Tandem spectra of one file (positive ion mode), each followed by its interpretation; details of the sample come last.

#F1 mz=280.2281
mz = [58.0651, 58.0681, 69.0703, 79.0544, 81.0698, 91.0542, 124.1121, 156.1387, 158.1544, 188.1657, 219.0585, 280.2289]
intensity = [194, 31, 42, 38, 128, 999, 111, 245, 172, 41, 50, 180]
Best ion formula, uncertain: C17H30NO2+. Estimated probability 0.56. It comes off at 4.6 min.
Annotated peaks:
- 58.0651 C3H8N+
- 69.0703 C5H9+
- 81.0698 C6H9+ (C11H21NO2 lost)
- 91.0542 C7H7+ (C10H23NO2 lost)
- 124.1121 C8H14N+ (C9H16O2 lost)
- 156.1387 C9H18NO+ (C8H12O lost)
- 158.1544 C9H20NO+ (C8H10O lost)
- 280.2289 precursor

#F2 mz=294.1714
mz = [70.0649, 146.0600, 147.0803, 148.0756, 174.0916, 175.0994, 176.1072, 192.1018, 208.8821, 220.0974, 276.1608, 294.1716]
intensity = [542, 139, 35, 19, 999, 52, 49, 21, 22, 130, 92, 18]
Best ion formula, uncertain: C16H24NO4+. Estimated probability 0.80. It comes off at 3.9 min.
Annotated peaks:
- 70.0649 C4H8N+
- 146.0600 C9H8NO+ (C7H16O3 lost)
- 174.0916 C11H12NO+ (C5H12O3 lost)
- 176.1072 C11H14NO+ (C5H10O3 lost)
- 220.0974 C12H14NO3+ (C4H10O lost)
- 294.1716 precursor

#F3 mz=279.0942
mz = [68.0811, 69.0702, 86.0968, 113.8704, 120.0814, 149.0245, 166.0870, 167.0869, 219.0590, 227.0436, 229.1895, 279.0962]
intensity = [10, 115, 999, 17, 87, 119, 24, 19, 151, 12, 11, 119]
Small ions: 86.0968 C5H12N+, 69.0702 C5H9+. Formula candidates: C8H15N4O7+ (43% of fragment height). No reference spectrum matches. It comes off at 3.7 min.

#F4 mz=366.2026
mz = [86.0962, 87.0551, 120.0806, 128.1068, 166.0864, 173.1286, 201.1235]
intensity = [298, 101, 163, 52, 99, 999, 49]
Tentatively Ser-Leu-Phe, CC(C)CC(NC(=O)C(N)CO)C(=O)NC(Cc1ccccc1)C(=O)O or a related isomer (C18H27N3O5, [M+H]+). Estimated probability 0.53. It comes off at 4.4 min.
Structure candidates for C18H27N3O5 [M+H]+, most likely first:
- Ser-Leu-Phe, CC(C)CC(NC(=O)C(N)CO)C(=O)NC(Cc1ccccc1)C(=O)O, p=26%
- Ser-Ile-Phe, CCC(C)C(NC(=O)C(N)CO)C(=O)NC(Cc1ccccc1)C(=O)O, p=7%
- something else, p=67%
Annotated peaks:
- 86.0962 C5H12N+
- 87.0551 C3H7N2O+
- 120.0806 C8H10N+
- 128.1068 C7H14NO+
- 166.0864 C9H12NO2+
- 173.1286 C8H17N2O2+ (C10H11NO3 lost)
- 201.1235 C9H17N2O3+ (C9H11NO2 lost)

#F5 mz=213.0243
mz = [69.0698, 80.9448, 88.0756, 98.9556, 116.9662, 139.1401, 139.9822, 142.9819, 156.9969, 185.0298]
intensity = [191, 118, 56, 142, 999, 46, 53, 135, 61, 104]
Likely inorganic or metal-containing ion. Estimated probability 0.80. It comes off at 3.7 min.

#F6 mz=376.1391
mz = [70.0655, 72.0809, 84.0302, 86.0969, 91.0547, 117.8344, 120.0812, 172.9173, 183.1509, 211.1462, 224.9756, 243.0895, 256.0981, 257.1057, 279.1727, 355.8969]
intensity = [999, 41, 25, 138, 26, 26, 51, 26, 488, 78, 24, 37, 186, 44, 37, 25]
Small ions: 120.0812 C8H10N+, 86.0969 C5H12N+, 70.0655 C4H8N+. Formula: undetermined. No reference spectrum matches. It comes off at 4.6 min.

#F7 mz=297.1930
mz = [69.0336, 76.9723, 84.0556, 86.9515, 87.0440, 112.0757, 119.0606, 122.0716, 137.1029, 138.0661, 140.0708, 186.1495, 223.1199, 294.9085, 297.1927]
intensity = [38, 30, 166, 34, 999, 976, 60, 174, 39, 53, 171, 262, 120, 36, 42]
Formula candidates: C14H25N4O3+ (81% of fragment height). If right, neutral C14H24N4O3, [M+H]+. If C14H25N4O3+: fragments: 186.1495 C10H20NO2+, 140.0708 C7H10NO2+, 138.0661 C6H8N3O+, 122.0716 C6H8N3+, 119.0606 C7H7N2+, 112.0757 C6H10NO+, 87.0440 C4H7O2+, 84.0556 C3H6N3+. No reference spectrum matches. It comes off at 3.9 min.

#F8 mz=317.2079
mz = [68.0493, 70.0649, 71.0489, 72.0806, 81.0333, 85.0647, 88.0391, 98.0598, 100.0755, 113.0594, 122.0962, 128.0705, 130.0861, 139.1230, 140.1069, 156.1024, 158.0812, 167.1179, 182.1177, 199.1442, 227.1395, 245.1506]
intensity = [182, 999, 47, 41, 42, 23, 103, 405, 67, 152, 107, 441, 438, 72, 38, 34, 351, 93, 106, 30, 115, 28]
C15H29N2O5+; most likely C15H28N2O5 as [M+H]+. No structure assigned. Estimated probability 0.82. It comes off at 4.1 min.
Annotated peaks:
- 68.0493 C4H6N+
- 70.0649 C4H8N+
- 71.0489 C4H7O+
- 72.0806 C4H10N+
- 81.0333 C5H5O+
- 88.0391 C3H6NO2+
- 98.0598 C5H8NO+
- 100.0755 C5H10NO+
- 113.0594 C6H9O2+
- 122.0962 C8H12N+ (C7H17NO5 lost)
- 128.0705 C6H10NO2+ (C9H19NO3 lost)
- 130.0861 C6H12NO2+ (C9H17NO3 lost)
- 139.1230 C8H15N2+ (C7H14O5 lost)
- 158.0812 C7H12NO3+ (C8H17NO2 lost)
- 167.1179 C9H15N2O+ (C6H14O4 lost)
- 182.1177 C10H16NO2+ (C5H13NO3 lost)
- 227.1395 C11H19N2O3+ (C4H10O2 lost)

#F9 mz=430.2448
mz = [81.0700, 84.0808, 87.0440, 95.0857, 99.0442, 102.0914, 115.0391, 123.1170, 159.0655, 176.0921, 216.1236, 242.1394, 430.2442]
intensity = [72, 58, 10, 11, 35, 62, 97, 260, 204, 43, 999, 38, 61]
[M+H]+ of C21H35NO8, probably COC(=O)CCC(=O)OCCN1C(C)(C)CC(OC(=O)CCC(=O)OC)CC1(C)C. Estimated probability 0.78. It comes off at 4.5 min.
Structure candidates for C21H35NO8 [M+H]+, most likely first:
- COC(=O)CCC(=O)OCCN1C(C)(C)CC(OC(=O)CCC(=O)OC)CC1(C)C, p=78%
- something else, p=22%
Annotated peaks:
- 81.0700 C6H9+
- 84.0808 C5H10N+ tetrahydropyridinium (piperidine type)
- 102.0914 C5H12NO+
- 115.0391 C5H7O3+
- 123.1170 C9H15+
- 159.0655 C7H11O4+
- 176.0921 C7H14NO4+
- 216.1236 C10H18NO4+
- 430.2442 precursor

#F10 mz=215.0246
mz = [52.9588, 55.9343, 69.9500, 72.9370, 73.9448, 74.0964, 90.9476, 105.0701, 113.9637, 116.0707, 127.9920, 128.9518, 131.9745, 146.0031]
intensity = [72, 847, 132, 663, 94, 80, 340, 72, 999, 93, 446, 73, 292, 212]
Likely inorganic or metal-containing ion. Estimated probability 0.80. It comes off at 4.4 min.

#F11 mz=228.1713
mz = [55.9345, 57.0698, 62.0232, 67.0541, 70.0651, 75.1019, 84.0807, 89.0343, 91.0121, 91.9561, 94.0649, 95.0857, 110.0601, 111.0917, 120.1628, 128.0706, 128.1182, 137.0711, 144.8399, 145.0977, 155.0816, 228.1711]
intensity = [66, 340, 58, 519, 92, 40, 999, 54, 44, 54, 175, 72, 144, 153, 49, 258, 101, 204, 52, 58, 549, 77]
Best ion formula, uncertain: C11H22N3O2+. Estimated probability 0.64. It comes off at 4.7 min.
Annotated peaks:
- 57.0698 C4H9+ (C7H13N3O2 lost)
- 62.0232 CH4NO2+ (C10H18N2 lost)
- 67.0541 C5H7+ (C6H15N3O2 lost)
- 70.0651 C4H8N+ (C7H14N2O2 lost)
- 84.0807 C5H10N+ (C6H12N2O2 lost)
- 89.0343 C2H5N2O2+ (C9H17N lost)
- 94.0649 C6H8N+ (C5H14N2O2 lost)
- 95.0857 C7H11+ (C4H11N3O2 lost)
- 110.0601 C6H8NO+ (C5H14N2O lost)
- 111.0917 C6H11N2+ (C5H11NO2 lost)
- 128.0706 C6H10NO2+ (C5H12N2 lost)
- 128.1182 C6H14N3+ (C5H8O2 lost)
- 145.0977 C6H13N2O2+ (C5H9N lost)
- 155.0816 C7H11N2O2+ (C4H11N lost)
- 228.1711 precursor

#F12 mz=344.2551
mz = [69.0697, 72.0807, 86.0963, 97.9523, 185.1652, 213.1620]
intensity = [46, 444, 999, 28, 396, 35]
Tentatively Val-Leu-Ile, CCC(C)C(NC(=O)C(CC(C)C)NC(=O)C(N)C(C)C)C(=O)O or a related isomer (C17H33N3O4, [M+H]+). Class: Polypeptides. Estimated probability 0.52. It comes off at 4.0 min.
Structure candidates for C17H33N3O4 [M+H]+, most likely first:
- Val-Ile-Ile, CCC(C)C(NC(=O)C(NC(=O)C(N)C(C)C)C(C)CC)C(=O)O, p=6%
- Val-Ile-Leu, CCC(C)C(NC(=O)C(N)C(C)C)C(=O)NC(CC(C)C)C(=O)O, p=4%
- Val-Leu-Ile, CCC(C)C(NC(=O)C(CC(C)C)NC(=O)C(N)C(C)C)C(=O)O, p=3%
- something else, p=87%
Annotated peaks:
- 69.0697 C5H9+
- 72.0807 C4H10N+
- 86.0963 C5H12N+
- 185.1652 C10H21N2O+ (C7H13NO3 lost)

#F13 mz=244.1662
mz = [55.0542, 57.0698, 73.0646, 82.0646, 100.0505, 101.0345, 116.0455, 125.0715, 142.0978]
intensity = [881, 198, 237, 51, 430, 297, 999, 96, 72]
Best ion formula, uncertain: C11H22N3O3+. Estimated probability 0.52. It comes off at 4.6 min.
Annotated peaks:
- 55.0542 C4H7+ (C7H15N3O3 lost)
- 57.0698 C4H9+ (C7H13N3O3 lost)
- 73.0646 C4H9O+ (C7H13N3O2 lost)
- 82.0646 C5H8N+ (C6H14N2O3 lost)
- 100.0505 C3H6N3O+ (C8H16O2 lost)
- 101.0345 C3H5N2O2+ (C8H17NO lost)
- 116.0455 C3H6N3O2+ (C8H16O lost)
- 125.0715 C6H9N2O+ (C5H13NO2 lost)
- 142.0978 C6H12N3O+ (C5H10O2 lost)

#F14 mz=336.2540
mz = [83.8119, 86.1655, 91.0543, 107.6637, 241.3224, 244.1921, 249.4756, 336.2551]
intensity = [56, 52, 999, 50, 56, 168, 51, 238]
Composition C20H34NO3+; not identified further. Estimated probability 1.00. It comes off at 4.6 min.
Annotated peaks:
- 91.0543 C7H7+
- 336.2551 precursor

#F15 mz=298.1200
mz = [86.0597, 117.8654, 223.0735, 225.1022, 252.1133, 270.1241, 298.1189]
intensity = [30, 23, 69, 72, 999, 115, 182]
Precursor loses CO to 270.1241, CH2O2 to 252.1133. Formula candidates: C16H16N3O3+ (93% of fragment height). If right, neutral C16H15N3O3, [M+H]+. If C16H16N3O3+: main product ions: 270.1241 C15H16N3O2+, 252.1133 C15H14N3O+, 225.1022 C14H13N2O+. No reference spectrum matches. It comes off at 3.7 min.

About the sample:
Sample origin: Burkholderia
Acquired on: Orbitrap ID-X
Method: Orbitrap ID-X LC-MS/MS
Extract: butanol
Genotype: empty vector control
Study: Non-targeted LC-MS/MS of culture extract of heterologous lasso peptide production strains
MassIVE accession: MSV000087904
